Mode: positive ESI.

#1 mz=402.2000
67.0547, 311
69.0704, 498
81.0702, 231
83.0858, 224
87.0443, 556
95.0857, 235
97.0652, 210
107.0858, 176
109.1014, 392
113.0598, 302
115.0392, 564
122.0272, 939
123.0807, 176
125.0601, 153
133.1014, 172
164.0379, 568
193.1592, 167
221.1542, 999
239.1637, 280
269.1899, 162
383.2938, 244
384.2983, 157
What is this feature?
Low-mass fragments fit 133.1014 C10H13+, 125.0601 C7H9O2+, 123.0807 C8H11O+, 115.0392 C5H7O3+, 113.0598 C6H9O2+, 109.1014 C8H13+, 107.0858 C8H11+, 97.0652 C6H9O+, 95.0857 C7H11+, 87.0443 C4H7O2+, 83.0858 C6H11+, 81.0702 C6H9+, 69.0704 C5H9+, 67.0547 C5H7+. Eluted at 238 s.

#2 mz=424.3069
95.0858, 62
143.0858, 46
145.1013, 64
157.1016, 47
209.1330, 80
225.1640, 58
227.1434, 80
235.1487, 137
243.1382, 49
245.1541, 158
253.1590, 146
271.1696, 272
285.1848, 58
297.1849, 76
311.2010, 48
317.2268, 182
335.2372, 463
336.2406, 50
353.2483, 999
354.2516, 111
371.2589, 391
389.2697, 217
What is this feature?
[M+NH4]+ of C24H38O5; best candidate, uncertain: 7-Ketodeoxycholic acid, CC(CCC(=O)O)C1CCC2C3C(=O)CC4CC(O)CCC4(C)C3CC(O)C12C. Likely class: Steroids and steroid derivatives. Eluted at 239 s.
Annotated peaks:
389.2697: C24H37O4+ (loss of H2O + NH3)
371.2589: C24H35O3+ (loss of 2 H2O + NH3)
353.2483: C24H33O2+ (loss of H9NO3)
335.2372: C24H31O+ (loss of H11NO4)
311.2010: C21H27O2+ (loss of C3H15NO3)
227.1434: C16H19O+ (loss of C8H23NO4)
225.1640: C17H21+ (loss of C7H21NO5)
209.1330: C16H17+
157.1016: C12H13+
145.1013: C11H13+
143.0858: C11H11+
95.0858: C7H11+
Candidates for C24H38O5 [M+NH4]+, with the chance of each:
7-Ketodeoxycholic acid, CC(CCC(=O)O)C1CCC2C3C(=O)CC4CC(O)CCC4(C)C3CC(O)C12C (67%)
none of these (33%)

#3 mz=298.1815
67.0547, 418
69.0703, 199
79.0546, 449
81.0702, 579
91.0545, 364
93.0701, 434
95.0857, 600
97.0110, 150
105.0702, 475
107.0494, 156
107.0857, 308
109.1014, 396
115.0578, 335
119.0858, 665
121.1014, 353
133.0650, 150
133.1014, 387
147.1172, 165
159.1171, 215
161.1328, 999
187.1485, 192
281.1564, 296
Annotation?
Low-mass fragments fit 161.1328 C12H17+, 159.1171 C12H15+, 147.1172 C11H15+, 133.1014 C10H13+, 121.1014 C9H13+, 119.0858 C9H11+, 109.1014 C8H13+, 107.0857 C8H11+, 107.0494 C7H7O+, 105.0702 C8H9+, 95.0857 C7H11+, 93.0701 C7H9+, 91.0545 C7H7+, 81.0702 C6H9+, 79.0546 C6H7+, 69.0703 C5H9+, 67.0547 C5H7+. Possible markers: 91.0545 (benzyl or tropylium). Formula candidates: C19H24NO2+ 0.46. Eluted at 240 s.

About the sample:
Organism or sample type: Homo sapiens
Acquired on: Q Exactive
Sample metadata: extract: methanol; clinical group: healthy; method: C18 positive ESI, Q Exactive; material: urine
Study: Amerindians UrbanizationGradient
